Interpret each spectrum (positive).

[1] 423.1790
71.086|2 = C5H11+
79.055|7 = C6H7+
81.070|21 = C6H9+
83.049|3 = C5H7O+
83.086|5 = C6H11+
91.054|4 = C7H7+
93.070|9 = C7H9+
95.049|3 = C6H7O+
95.086|20 = C7H11+
97.065|20 = C6H9O+
97.101|4 = C7H13+
105.070|5 = C8H9+
107.086|8 = C8H11+
109.065|5 = C7H9O+
109.101|14 = C8H13+
111.081|3 = C7H11O+
115.075|3 = C6H11O2+
119.086|6 = C9H11+
121.101|7 = C9H13+
123.117|6 = C9H15+
125.060|11 = C7H9O2+
133.101|6 = C10H13+
135.117|5 = C10H15+
137.133|3 = C10H17+
143.070|7 = C7H11O3+
145.101|3 = C11H13+
147.117|5 = C11H15+
149.133|4 = C11H17+
159.117|3 = C12H15+
161.133|4 = C12H17+
175.149|3 = C13H19+
245.226|6
263.237|12
279.232|3
301.141|14
423.179|100 = C25H27O6+ precursor
Interpretation: Best ion formula, uncertain: C25H27O6+. This scan alone may not settle the call. Confidence 0.67. RT 12.8 min.

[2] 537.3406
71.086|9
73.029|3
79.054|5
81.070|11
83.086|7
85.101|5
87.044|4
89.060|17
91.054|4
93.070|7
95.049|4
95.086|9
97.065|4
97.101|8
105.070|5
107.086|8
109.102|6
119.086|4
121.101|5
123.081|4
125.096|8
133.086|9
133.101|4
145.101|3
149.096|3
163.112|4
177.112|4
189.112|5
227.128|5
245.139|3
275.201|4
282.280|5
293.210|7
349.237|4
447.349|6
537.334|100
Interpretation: Ranked ion formulas (unconfirmed): C30H49O8+ (91% of fragment height); C28H50NaO8+ (96% of fragment height). Assuming C30H49O8+: fragment formulas: 447.349 C28H47O4+, 349.237 C21H33O4+, 275.201 C18H27O2+, 245.139 C12H21O5+, 227.128 C12H19O4+, 189.112 C9H17O4+, 163.112 C11H15O+, 149.096 C10H13O+, 145.101 C11H13+, 133.101 C10H13+, 125.096 C8H13O+, 123.081 C8H11O+, 121.101 C9H13+, 119.086 C9H11+, 109.102 C8H13+, 107.086 C8H11+, 105.070 C8H9+, 97.101 C7H13+, 97.065 C6H9O+, 95.086 C7H11+, 95.049 C6H7O+, 93.070 C7H9+, 91.054 C7H7+, 87.044 C4H7O2+, 85.101 C6H13+, 83.086 C6H11+, 81.070 C6H9+, 79.054 C6H7+, 73.029 C3H5O2+, 71.086 C5H11+. RT 12.8 min.

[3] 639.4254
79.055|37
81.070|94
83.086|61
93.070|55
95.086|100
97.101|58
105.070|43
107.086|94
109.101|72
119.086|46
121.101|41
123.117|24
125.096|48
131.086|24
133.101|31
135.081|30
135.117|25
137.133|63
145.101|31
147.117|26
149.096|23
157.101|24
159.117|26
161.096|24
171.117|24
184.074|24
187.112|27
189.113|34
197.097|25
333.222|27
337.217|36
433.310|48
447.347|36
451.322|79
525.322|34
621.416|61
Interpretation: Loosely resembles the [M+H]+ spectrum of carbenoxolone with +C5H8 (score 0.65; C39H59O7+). Ranked ion formulas (unconfirmed): C39H59O7+ (100% of fragment height). Top candidate: [M+H]+ of C39H58O7. Assuming C39H59O7+: main product ions: 621.416 C39H57O6+, 525.322 C32H45O6+, 451.322 C30H43O3+, 447.347 C28H47O4+, 433.310 C30H41O2+, 337.217 C23H29O2+, 333.222 C24H29O+, 197.097 C14H13O+, 189.113 C9H17O4+, 187.112 C13H15O+, 171.117 C13H15+, 161.096 C11H13O+, 159.117 C12H15+, 157.101 C12H13+, 149.096 C10H13O+, 147.117 C11H15+, 145.101 C11H13+, 137.133 C10H17+, 135.117 C10H15+, 135.081 C9H11O+, 133.101 C10H13+, 131.086 C10H11+, 125.096 C8H13O+, 123.117 C9H15+, 121.101 C9H13+, 119.086 C9H11+, 109.101 C8H13+, 107.086 C8H11+, 105.070 C8H9+, 97.101 C7H13+, 95.086 C7H11+, 93.070 C7H9+, 83.086 C6H11+, 81.070 C6H9+, 79.055 C6H7+. Precursor loses H2O to 621.416. RT 12.8 min.

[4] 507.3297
71.086|4 = C5H11+
79.054|25 = C6H7+
81.070|70 = C6H9+
83.049|5 = C5H7O+
83.086|40 = C6H11+
89.060|8
91.054|15 = C7H7+
93.070|24 = C7H9+
95.049|6 = C6H7O+
95.086|58 = C7H11+
97.101|79 = C7H13+
105.070|12 = C8H9+
107.086|31 = C8H11+
109.065|5 = C7H9O+
109.101|33 = C8H13+
111.081|8 = C7H11O+
119.086|11 = C9H11+
121.101|13 = C9H13+
123.117|11 = C9H15+
125.096|72 = C8H13O+
133.101|11 = C10H13+
135.080|9 = C9H11O+
135.117|8 = C10H15+
143.107|5 = C8H15O2+
145.101|5 = C11H13+
147.117|9 = C11H15+
153.091|7 = C9H13O2+
161.133|5 = C12H17+
171.102|6 = C9H15O3+
189.112|44 = C9H17O4+
227.128|21 = C12H19O4+
245.139|14 = C12H21O5+
245.226|5 = C18H29+
263.237|8 = C18H31O+
447.346|11
507.330|100 = C27H48NaO7+ precursor
Interpretation: Ion C27H48NaO7+, likely [M+Na]+ of C27H48O7; structure open. Another ion of the same compound would help confirm this. Confidence 0.82. RT 13.0 min.

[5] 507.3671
79.055|36 = C6H7+
81.070|100 = C6H9+
83.049|8 = C5H7O+
83.086|52 = C6H11+
89.060|16
91.054|21 = C7H7+
93.070|35 = C7H9+
95.049|9 = C6H7O+
95.086|79 = C7H11+
97.065|8 = C6H9O+
97.101|100 = C7H13+
105.070|18 = C8H9+
107.086|51 = C8H11+
109.101|46 = C8H13+
111.081|8 = C7H11O+
119.086|16 = C9H11+
121.101|20 = C9H13+
123.117|13 = C9H15+
125.096|94 = C8H13O+
133.086|8
133.101|16 = C10H13+
135.081|13 = C9H11O+
135.117|10 = C10H15+
143.107|8 = C8H15O2+
147.117|8 = C11H15+
149.133|8 = C11H17+
161.132|8 = C12H17+
171.102|10 = C9H15O3+
189.112|61 = C9H17O4+
209.117|12 = C12H17O3+
227.128|30 = C12H19O4+
245.138|18 = C12H21O5+
245.226|10 = C18H29+
263.237|11 = C18H31O+
447.347|16 = C28H47O4+ (loss of C2H4O2)
507.369|69 = C30H51O6+ precursor
Interpretation: Best ion formula, uncertain: C30H51O6+. RT 13.0 min.

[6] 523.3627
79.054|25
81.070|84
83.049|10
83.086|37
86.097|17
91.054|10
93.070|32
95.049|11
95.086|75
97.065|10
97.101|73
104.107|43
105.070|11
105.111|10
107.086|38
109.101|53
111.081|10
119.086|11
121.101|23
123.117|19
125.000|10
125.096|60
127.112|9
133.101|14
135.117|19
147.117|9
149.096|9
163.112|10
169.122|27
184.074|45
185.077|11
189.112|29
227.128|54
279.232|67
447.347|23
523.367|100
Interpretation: Low-mass fragments fit 169.122 C10H17O2+, 163.112 C11H15O+, 149.096 C10H13O+, 147.117 C11H15+, 135.117 C10H15+, 133.101 C10H13+, 127.112 C8H15O+, 125.096 C8H13O+, 123.117 C9H15+, 121.101 C9H13+, 119.086 C9H11+, 111.081 C7H11O+, 109.101 C8H13+, 107.086 C8H11+, 105.070 C8H9+, 104.107 C5H14NO+, 97.101 C7H13+, 97.065 C6H9O+, 95.086 C7H11+, 95.049 C6H7O+, 93.070 C7H9+, 91.054 C7H7+, 86.097 C5H12N+, 83.086 C6H11+, 83.049 C5H7O+, 81.070 C6H9+, 79.054 C6H7+. Often a marker: 104.107 (choline); isomers are possible. RT 13.1 min.

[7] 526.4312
71.086|49 = C5H11+
73.065|4
81.070|2
83.086|5 = C6H11+
85.101|31 = C6H13+
87.044|4 = C4H7O2+
89.060|100
97.101|4 = C7H13+
99.117|4 = C7H15+
107.070|4
109.101|2
111.117|3
113.133|3
117.091|4
125.096|2
133.086|70
177.112|23
180.990|2
221.139|5
239.149|4 = C10H23O6+
271.262|3
283.176|4
315.290|5
327.201|21 = C14H31O8+
447.348|8
448.351|3
509.405|22 = C27H57O8+ (loss of NH3)
526.433|2 = C27H60NO8+ precursor
Interpretation: Ion C27H60NO8+, likely [M+NH4]+ of C27H56O8; structure open. Class: Organooxygen compounds. Confidence 0.87. RT 13.1 min.
Ranked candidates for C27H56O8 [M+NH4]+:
- CCCCCCCCCCCCCOCCOCCOCCOCCOCCOCCOCCO: 0.11
- CC(C)CCCCCCCCCCOCCOCCOCCOCCOCCOCCOCCO: 0.07
- not listed: 0.82

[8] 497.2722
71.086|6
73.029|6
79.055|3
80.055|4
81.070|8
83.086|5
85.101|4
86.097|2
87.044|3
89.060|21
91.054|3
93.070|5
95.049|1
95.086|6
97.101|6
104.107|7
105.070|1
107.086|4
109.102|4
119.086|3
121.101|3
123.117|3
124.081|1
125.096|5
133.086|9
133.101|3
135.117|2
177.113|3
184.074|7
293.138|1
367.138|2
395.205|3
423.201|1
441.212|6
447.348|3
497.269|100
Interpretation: Low-mass fragments fit 135.117 C10H15+, 133.101 C10H13+, 133.086 C6H13O3+, 125.096 C8H13O+, 123.117 C9H15+, 121.101 C9H13+, 119.086 C9H11+, 109.102 C8H13+, 107.086 C8H11+, 105.070 C8H9+, 104.107 C5H14NO+, 97.101 C7H13+, 95.086 C7H11+, 95.049 C6H7O+, 93.070 C7H9+, 91.054 C7H7+, 89.060 C4H9O2+, 87.044 C4H7O2+, 86.097 C5H12N+, 85.101 C6H13+, 83.086 C6H11+, 81.070 C6H9+, 79.055 C6H7+, 73.029 C3H5O2+, 71.086 C5H11+. Often a marker: 133.086 (polyethylene glycol unit), 104.107 (choline), 89.060 (polyethylene glycol unit); isomers are possible. RT 13.2 min.

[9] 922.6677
71.086|29 = C5H11+
73.065|10 = C4H9O+
83.086|3
85.101|22 = C6H13+
87.044|21 = C4H7O2+
89.060|100 = C4H9O2+
97.101|5 = C7H13+
99.117|3
107.070|4 = C4H11O3+
111.117|3
113.133|2
117.091|12 = C6H13O2+
131.071|5 = C6H11O3+
133.086|59 = C6H13O3+
161.117|4
175.097|4
177.113|20 = C8H17O4+
183.211|3
221.139|3
271.263|4
315.289|3
447.348|10 = C28H47O4+
448.353|3
922.657|2
Interpretation: Ion C45H96NO17+, likely [M+NH4]+ of C45H92O17; structure open. Class: Organooxygen compounds. Confidence 0.85. RT 13.2 min.
Ranked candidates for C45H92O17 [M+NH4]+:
- CCCCCCCCCCCCCOCCOCCOCCOCCOCCOCCOCCOCCOCCOCCOCCOCCOCCOCCOCCOCCO: 0.41
- CC(C)CCCCCCCCCCOCCOCCOCCOCCOCCOCCOCCOCCOCCOCCOCCOCCOCCOCCOCCOCCO: 0.03
- not listed: 0.56

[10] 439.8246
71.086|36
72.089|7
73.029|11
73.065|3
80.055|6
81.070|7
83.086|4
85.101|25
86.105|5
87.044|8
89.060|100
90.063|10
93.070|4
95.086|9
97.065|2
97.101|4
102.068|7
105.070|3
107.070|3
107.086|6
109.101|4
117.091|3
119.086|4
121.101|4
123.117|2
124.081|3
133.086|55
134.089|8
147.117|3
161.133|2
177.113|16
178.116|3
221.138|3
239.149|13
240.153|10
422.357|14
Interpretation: Low-mass fragments fit 133.086 C6H13O3+, 107.086 C8H11+, 95.086 C7H11+, 89.060 C4H9O2+, 87.044 C4H7O2+, 85.101 C6H13+, 81.070 C6H9+, 73.029 C3H5O2+, 71.086 C5H11+. Often a marker: 133.086 (polyethylene glycol unit), 89.060 (polyethylene glycol unit); isomers are possible. RT 13.2 min.

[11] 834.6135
71.086|23 = C5H11+
73.065|8 = C4H9O+
81.070|3
83.086|4
85.101|21 = C6H13+
87.044|15 = C4H7O2+
89.060|100 = C4H9O2+
97.101|5 = C7H13+
99.117|3
107.070|5 = C4H11O3+
107.086|2
117.091|10 = C6H13O2+
125.096|2
131.071|4 = C6H11O3+
133.086|57 = C6H13O3+
161.118|2
175.097|3
177.112|21 = C8H17O4+
183.211|5 = C13H27+
184.073|5
221.139|3
271.263|3
315.289|4
447.348|9 = C28H47O4+
448.351|4
Interpretation: Tentatively CCCCCCCCCCCCCOCCOCCOCCOCCOCCOCCOCCOCCOCCOCCOCCOCCOCCOCCO or a related isomer (C41H84O15, [M+NH4]+). Class: Organooxygen compounds. Confidence 0.51. RT 13.5 min.
Ranked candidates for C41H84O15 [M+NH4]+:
- CCCCCCCCCCCCCOCCOCCOCCOCCOCCOCCOCCOCCOCCOCCOCCOCCOCCOCCO: 0.37
- CC(C)CCCCCCCCCCOCCOCCOCCOCCOCCOCCOCCOCCOCCOCCOCCOCCOCCOCCO: 0.05
- not listed: 0.58

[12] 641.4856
71.086|26 = C5H11+
73.065|6 = C4H9O+
79.055|4 = C6H7+
81.070|13 = C6H9+
83.086|9 = C6H11+
85.101|21 = C6H13+
87.044|11 = C4H7O2+
89.060|100 = C4H9O2+
91.054|4 = C7H7+
93.070|8 = C7H9+
95.086|11 = C7H11+
97.101|8 = C7H13+
105.070|7 = C8H9+
107.070|4
107.086|13 = C8H11+
109.101|11 = C8H13+
117.091|6 = C6H13O2+
119.086|5 = C9H11+
121.101|8 = C9H13+
125.096|6 = C8H13O+
133.086|49 = C6H13O3+
135.081|4
135.116|5 = C10H15+
145.102|5 = C11H13+
147.117|5 = C11H15+
155.143|4
159.117|4
173.132|4
177.112|13 = C8H17O4+
189.113|4
215.143|4 = C15H19O+
435.326|10
447.348|12
448.353|4
453.338|13
623.432|9
Interpretation: Best ion formula, uncertain: C33H69O11+. Another ion of the same compound would help confirm this. Confidence 0.64. RT 13.6 min.

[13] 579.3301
101.023|4 = C4H5O3+
106.989|2
109.029|4
134.984|5 = C3H4O4P+
145.005|30 = C5H6O3P+
152.995|51 = C3H6O5P+
162.979|26 = C4H4O5P+
173.000|3
180.990|83 = C4H6O6P+
188.995|18 = C6H6O5P+
191.011|10 = C6H8O5P+
199.001|3
207.006|19 = C6H8O6P+
216.990|17 = C7H6O6P+
219.006|16 = C7H8O6P+
235.001|74 = C7H8O7P+
237.053|17 = C8H14O6P+
244.985|24 = C8H6O7P+
262.995|100 = C8H8O8P+
275.068|3
291.063|2
293.115|6 = C12H22O6P+
319.058|24
337.068|3
375.122|12
393.132|9 = C16H26O9P+
447.347|3
449.194|13 = C20H34O9P+
Interpretation: Best ion formula, uncertain: C28H52O10P+. Confidence 0.67. RT 13.7 min.

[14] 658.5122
71.086|24 = C5H11+
73.065|5 = C4H9O+
81.070|3
83.086|4
85.101|18 = C6H13+
87.044|8 = C4H7O2+
89.060|100 = C4H9O2+
95.086|3
97.101|5 = C7H13+
99.117|2
107.071|4 = C4H11O3+
107.086|3
111.117|2
113.133|2
117.091|6 = C6H13O2+
125.097|2
131.070|3
133.086|58 = C6H13O3+
177.113|21 = C8H17O4+
183.211|4 = C13H27+
221.139|3
271.264|4
283.174|2
447.348|9
459.280|5 = C20H43O11+
641.488|4
Interpretation: Tentatively C13-Alcohol-10-ethoxylate, CCCCCCCCCCCCCOCCOCCOCCOCCOCCOCCOCCOCCOCCOCCO or a related isomer (C33H68O11, [M+NH4]+). Class: Organooxygen compounds. Confidence 0.52. RT 13.7 min.
Ranked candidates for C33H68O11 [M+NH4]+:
- C13-Alcohol-10-ethoxylate, CCCCCCCCCCCCCOCCOCCOCCOCCOCCOCCOCCOCCOCCOCCO: 0.41
- CC(C)CCCCCCCCCCOCCOCCOCCOCCOCCOCCOCCOCCOCCOCCO: 0.05
- not listed: 0.54

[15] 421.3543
71.086|9 = C5H11+
73.029|7 = C3H5O2+
85.101|6 = C6H13+
89.060|31
133.086|16
171.138|100 = C10H19O2+
172.142|78
239.149|5 = C10H23O6+
Interpretation: Ion C23H49O6+, likely [M+H]+ of C23H48O6; structure open. Confidence 0.75. RT 13.7 min.
Ranked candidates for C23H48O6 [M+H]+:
- 2-[2-[2-[2-(2-tridecoxyethoxy)ethoxy]ethoxy]ethoxy]ethanol, CCCCCCCCCCCCCOCCOCCOCCOCCOCCO: 0.26
- not listed: 0.74

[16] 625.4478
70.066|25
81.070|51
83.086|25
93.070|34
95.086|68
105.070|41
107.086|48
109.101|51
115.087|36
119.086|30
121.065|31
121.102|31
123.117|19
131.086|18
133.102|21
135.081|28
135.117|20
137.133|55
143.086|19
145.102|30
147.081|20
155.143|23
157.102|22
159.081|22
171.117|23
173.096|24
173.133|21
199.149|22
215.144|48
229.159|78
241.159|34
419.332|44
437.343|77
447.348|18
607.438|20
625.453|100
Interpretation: Precursor loses H2O to 607.438. Low-mass fragments fit 173.133 C13H17+, 171.117 C13H15+, 157.102 C12H13+, 155.143 C10H19O+, 145.102 C11H13+, 143.086 C11H11+, 137.133 C10H17+, 135.117 C10H15+, 135.081 C9H11O+, 133.102 C10H13+, 131.086 C10H11+, 123.117 C9H15+, 121.102 C9H13+, 121.065 C8H9O+, 119.086 C9H11+, 115.087 C5H11N2O+, 109.101 C8H13+, 107.086 C8H11+, 105.070 C8H9+, 95.086 C7H11+, 93.070 C7H9+, 83.086 C6H11+, 81.070 C6H9+, 70.066 C4H8N+. Often a marker: 70.066 (proline immonium); isomers are possible. RT 13.9 min.

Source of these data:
Organism: Solanum lycopersicum
Instrument: Q Exactive
Extract: methanol-water (1:1)
Material: Seed
Method: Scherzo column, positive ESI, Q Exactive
Title: Tomato Endophyte Positive Mode
